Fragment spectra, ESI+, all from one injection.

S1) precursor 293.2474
(55.0553) 13 [C4H7+]
(67.0552) 100 [C5H7+]
(68.0585) 5
(69.0708) 9 [C5H9+]
(79.0550) 19 [C6H7+]
(81.0707) 88 [C6H9+]
(82.0739) 6
(91.0549) 7 [C7H7+]
(93.0705) 16 [C7H9+]
(95.0861) 58 [C7H11+]
(105.0703) 5 [C8H9+]
(107.0859) 7 [C8H11+]
(109.1016) 15 [C8H13+]
(121.1011) 5 [C9H13+]
Call: Tentatively the lipid FA 18:3 methyl ester (C19H32O2, [M+H]+). tR 1141 s.

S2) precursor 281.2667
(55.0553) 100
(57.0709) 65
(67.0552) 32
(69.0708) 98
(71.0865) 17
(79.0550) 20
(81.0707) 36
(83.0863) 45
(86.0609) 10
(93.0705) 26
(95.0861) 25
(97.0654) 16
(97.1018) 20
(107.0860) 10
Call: Tentatively the lipid FA 18:2 amide (C18H33NO, [M+H]+). The selected precursor is its M+1 isotope peak. tR 1147 s.

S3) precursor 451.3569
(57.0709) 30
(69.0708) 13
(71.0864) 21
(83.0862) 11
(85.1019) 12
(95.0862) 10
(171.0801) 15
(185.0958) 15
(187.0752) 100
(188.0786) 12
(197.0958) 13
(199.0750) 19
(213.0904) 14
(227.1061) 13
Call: By mass alone: 95.0862 C7H11+, 85.1019 C6H13+, 83.0862 C6H11+, 71.0864 C5H11+, 69.0708 C5H9+. tR 1154 s.

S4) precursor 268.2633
(53.0033) 13 [C3HO+]
(55.0553) 97 [C4H7+]
(57.0709) 53 [C4H9+]
(67.0551) 42 [C5H7+]
(69.0708) 100 [C5H9+]
(71.0864) 13 [C5H11+]
(79.0550) 21 [C6H7+]
(81.0706) 46 [C6H9+]
(83.0863) 40 [C6H11+]
(93.0704) 22 [C7H9+]
(95.0861) 32 [C7H11+]
(97.1017) 16 [C7H13+]
(107.0859) 11 [C8H11+]
(109.1015) 10 [C8H13+]
Call: Best ion formula, uncertain: C17H34NO+. The call may need more than this one scan. tR 1156 s.

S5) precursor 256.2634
(53.0033) 21
(55.0553) 38 [C4H7+]
(57.0709) 100 [C4H9+]
(67.0551) 14 [C5H7+]
(69.0708) 34 [C5H9+]
(71.0501) 10 [C4H7O+]
(71.0866) 14 [C5H11+]
(74.0610) 22 [C3H8NO+]
(79.0551) 10 [C6H7+]
(81.0707) 11 [C6H9+]
(83.0863) 10 [C6H11+]
(88.0764) 51 [C4H10NO+]
(93.0704) 9 [C7H9+]
(102.0919) 24 [C5H12NO+]
Call: Tentatively Palmitamide, CCCCCCCCCCCCCCCC(N)=O or a related isomer (C16H33NO, [M+H]+). tR 1157 s.
Chance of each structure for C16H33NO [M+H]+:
Palmitamide, CCCCCCCCCCCCCCCC(N)=O: 0.42
none of these: 0.58

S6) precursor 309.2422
(55.0553) 66 [C4H7+]
(57.0710) 47 [C4H9+]
(67.0552) 90 [C5H7+]
(69.0708) 89 [C5H9+]
(71.0864) 36 [C5H11+]
(79.0551) 50 [C6H7+]
(81.0707) 100 [C6H9+]
(83.0864) 38 [C6H11+]
(91.0550) 32 [C7H7+]
(93.0705) 57 [C7H9+]
(95.0862) 80 [C7H11+]
(105.0704) 34 [C8H9+]
(107.0861) 32 [C8H11+]
(109.1015) 30 [C8H13+]
Call: Tentatively the lipid FA 18:3;O methyl ester (C19H32O3, [M+H]+). tR 1162 s.

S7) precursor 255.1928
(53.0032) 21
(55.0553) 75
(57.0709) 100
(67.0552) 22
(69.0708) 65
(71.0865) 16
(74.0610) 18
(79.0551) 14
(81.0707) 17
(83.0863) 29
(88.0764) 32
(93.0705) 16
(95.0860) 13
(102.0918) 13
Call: Not annotated. tR 1163 s.

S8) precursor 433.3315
(53.0032) 5 [C3HO+]
(57.0710) 66 [C4H9+]
(58.0742) 4
(69.0708) 4
(71.0865) 100 [C5H11+]
(72.0897) 5
(81.0706) 5 [C6H9+]
(85.1020) 61 [C6H13+]
(95.0861) 5 [C7H11+]
(149.0233) 94 [C8H5O3+]
(150.0267) 8
(167.0343) 3
(191.0703) 6
(209.0808) 9
Call: Likely formula C27H44O4 ([M+H]+, ion C27H45O4+). Class: Benzene and substituted derivatives. tR 1163 s.
Chance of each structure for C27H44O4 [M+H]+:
CC(C)CCCCCCCOC(=O)c1ccccc1C(=O)OCCCCCCC(C)C: 0.14
2-O-decyl 1-O-nonyl benzene-1,2-dicarboxylate, CCCCCCCCCCOC(=O)c1ccccc1C(=O)OCCCCCCCCC: 0.09
none of these: 0.77

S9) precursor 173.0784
(53.0033) 19 [C3HO+]
(55.0553) 12 [C4H7+]
(57.9358) 4
(65.0395) 10 [C5H5+]
(67.0552) 23 [C5H7+]
(71.0137) 100 [C3H3O2+]
(72.0169) 4
(89.0241) 5 [C3H5O3+ (loss of C3H9NaO)]
(91.0549) 15
(113.0601) 13 [C6H9O2+ (loss of H5NaO2)]
(117.0574) 10
(130.0653) 9
(144.0810) 12
(158.0965) 6
Call: Best ion formula, uncertain: C6H14NaO4+. The call may need more than this one scan. tR 1169 s.

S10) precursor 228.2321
(53.0033) 47
(53.0396) 17 [C4H5+]
(55.0553) 79 [C4H7+]
(57.0709) 100 [C4H9+]
(67.0552) 66 [C5H7+]
(69.0708) 41 [C5H9+]
(72.0453) 16 [C3H6NO+]
(79.0550) 36 [C6H7+]
(81.0707) 48 [C6H9+]
(88.0764) 23 [C4H10NO+]
(91.0548) 27
(93.0705) 24 [C7H9+]
(95.0861) 24 [C7H11+]
(105.0705) 16
Call: Tentatively Tetradecanamide, CCCCCCCCCCCCCC(N)=O or a related isomer (C14H29NO, [M+H]+). tR 1169 s.
Chance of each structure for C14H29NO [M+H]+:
Tetradecanamide, CCCCCCCCCCCCCC(N)=O: 0.36
none of these: 0.64

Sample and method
Organism: Desmonostoc muscorum
Instrument: Q Exactive Focus
Study design: Solid-phase extraction fractions of increasing polarity (n-hexane, ethyl acetate, methanol) from the cyanobacterium Desmonostoc muscorum LEGE 12446 were analysed by LC-MS/MS for natural products.
Preparation in this study: SPE fractionation with n-hexane, ethyl acetate and methanol; analysed on a Q Exactive Focus.
Strain: LEGE 12446
Material: cyanobacterial biomass extract
Method: Q Exactive Focus
Project: Desmonostoc muscorum LEGE 12446
Keywords: Cyanobacteria, Natural Products
